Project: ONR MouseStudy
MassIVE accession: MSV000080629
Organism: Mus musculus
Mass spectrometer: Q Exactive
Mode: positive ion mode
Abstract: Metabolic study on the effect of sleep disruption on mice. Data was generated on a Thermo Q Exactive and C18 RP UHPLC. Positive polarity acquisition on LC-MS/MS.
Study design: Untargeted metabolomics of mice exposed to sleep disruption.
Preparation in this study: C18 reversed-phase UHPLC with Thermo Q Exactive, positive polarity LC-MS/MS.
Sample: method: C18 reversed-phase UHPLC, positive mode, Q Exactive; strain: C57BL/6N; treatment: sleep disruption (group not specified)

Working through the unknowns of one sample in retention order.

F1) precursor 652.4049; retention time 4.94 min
strong (>30%): 177.164 [C13H21+] 165.091 [C10H13O2+]
medium (5-30%): 477.296 441.333 423.325 [C29H43O2+] 201.164 [C15H21+] 189.164 [C14H21+] 145.101 [C11H13+] 121.101 [C9H13+] 95.086 [C7H11+]
ID: Tentative composition C35H58NO10+. (p = 0.69).
Ranked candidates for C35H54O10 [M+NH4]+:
  CC1(C)CCC2(C(=O)O)C(O)CC3(C)C(=CCC4C5(C)CCC(OC6OC(CO)C(O)C6O)C(C)(C(=O)O)C5CCC43C)C2C1: 10%
  none of these: 90%

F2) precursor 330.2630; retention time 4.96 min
strong (>30%): 295.226 [C18H31O3+ loss of H2O + NH3] 277.216 [C18H29O2+ loss of 2 H2O + NH3] 271.205 173.117 [C9H17O3+] 121.101 [C9H13+] 109.101 [C8H13+] 95.086 [C7H11+] 93.070 [C7H9+] 81.070 [C6H9+] 67.055 [C5H7+]
ID: A weak lead: FA 18:2;O2, C18H32O4, [M+NH4]+. (p = 0.50)

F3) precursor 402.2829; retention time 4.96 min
strong (>30%): 367.248 [C21H35O5+ loss of H2O + NH3] 133.061 125.096 [C8H13O+]
medium (5-30%): 275.200 [C18H27O2+] 134.065 95.085 [C7H11+] 87.055 81.070 [C6H9+] 55.055 [C4H7+] 55.018 [C3H3O+]
ID: Ion formula C21H40NO6+; adduct and structure open. Likely class: Glycerolipids. (p = 0.99)

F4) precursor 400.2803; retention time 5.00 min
strong (>30%): 133.061 [C4H9N2O3+]
medium (5-30%): 268.227 [C16H30NO2+] 211.206 [C14H27O+] 173.056 [C6H9N2O4+] 109.101 [C8H13+] 95.086 [C7H11+] 87.055 [C3H7N2O+]
weak (<5%): 81.070 [C6H9+]
ID: [M+H]+ of C20H37N3O5; a weak lead is CCCCCCCCCCCCCC(=O)NCC(=O)NC(CC(N)=O)C(=O)O or something close to it. Likely class: Carboxylic acids and derivatives. (p = 0.67).
Ranked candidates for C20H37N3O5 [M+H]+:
  CCCCCCCCCCCCCC(=O)NCC(=O)NC(CC(N)=O)C(=O)O: 67%
  none of these: 33%

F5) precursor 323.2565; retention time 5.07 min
strong (>30%): 305.247 [C20H33O2+ loss of H2O] 277.252 [C19H33O+ loss of CH2O2] 149.133 [C11H17+] 135.117 [C10H15+] 109.101 [C8H13+] 99.080 [C6H11O+] 95.086 [C7H11+] 83.086 [C6H11+] 81.070 [C6H9+] 69.070 [C5H9+]
ID: Likely formula C20H34O3 ([M+H]+, ion C20H35O3+). Likely class: Prenol lipids. (p = 0.87).
Ranked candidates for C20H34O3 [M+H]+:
  Imbricatolic Acid, C=C1CCC2C(C)(C(=O)O)CCCC2(C)C1CCC(C)CCO: 13%
  none of these: 87%

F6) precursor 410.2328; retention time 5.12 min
strong (>30%): 392.222 [C25H30NO3+ loss of H2O] 364.227 [C24H30NO2+ loss of CH2O2]
medium (5-30%): 393.226 365.230 229.159 [C16H21O+] 207.005 189.127 [C13H17O+] 175.112 [C12H15O+] 149.096 [C10H13O+] 98.984
ID: Tentative composition C25H32NO4+. (p = 0.50)

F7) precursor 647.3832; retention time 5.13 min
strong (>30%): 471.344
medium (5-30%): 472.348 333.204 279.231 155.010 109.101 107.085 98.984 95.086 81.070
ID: By mass alone: 109.101 C8H13+, 107.085 C8H11+, 95.086 C7H11+, 81.070 C6H9+.

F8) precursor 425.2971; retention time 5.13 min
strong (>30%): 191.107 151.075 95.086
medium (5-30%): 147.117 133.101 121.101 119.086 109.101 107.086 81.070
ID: By mass alone: 147.117 C11H15+, 133.101 C10H13+, 121.101 C9H13+, 119.086 C9H11+, 109.101 C8H13+, 107.086 C8H11+, 95.086 C7H11+, 81.070 C6H9+.

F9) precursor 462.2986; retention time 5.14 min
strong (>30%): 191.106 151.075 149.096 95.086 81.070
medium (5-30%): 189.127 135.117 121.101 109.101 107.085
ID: Candidate ion formulas, none certain: C23H45NO6P+ (88% of fragment height); C30H40NO3+ (88% of fragment height). Top candidate: [M+H]+ of C23H44NO6P. Under C23H45NO6P+: fragment formulas: 191.106 C12H15O2+, 189.127 C13H17O+, 151.075 C9H11O2+, 149.096 C10H13O+, 135.117 C10H15+, 121.101 C9H13+, 109.101 C8H13+, 107.085 C8H11+, 95.086 C7H11+, 81.070 C6H9+.

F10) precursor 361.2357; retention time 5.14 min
strong (>30%): 126.022
medium (5-30%): 361.235 [precursor] 299.200 [C20H27O2+ loss of C2H6O2] 271.205 [C19H27O+ loss of C3H6O3] 109.101 [C8H13+] 106.050 95.085 [C7H11+] 83.086 [C6H11+] 81.070 [C6H9+] 67.055 [C5H7+]
ID: Tentative composition C22H33O4+. This scan alone may not settle the call. (p = 0.86)
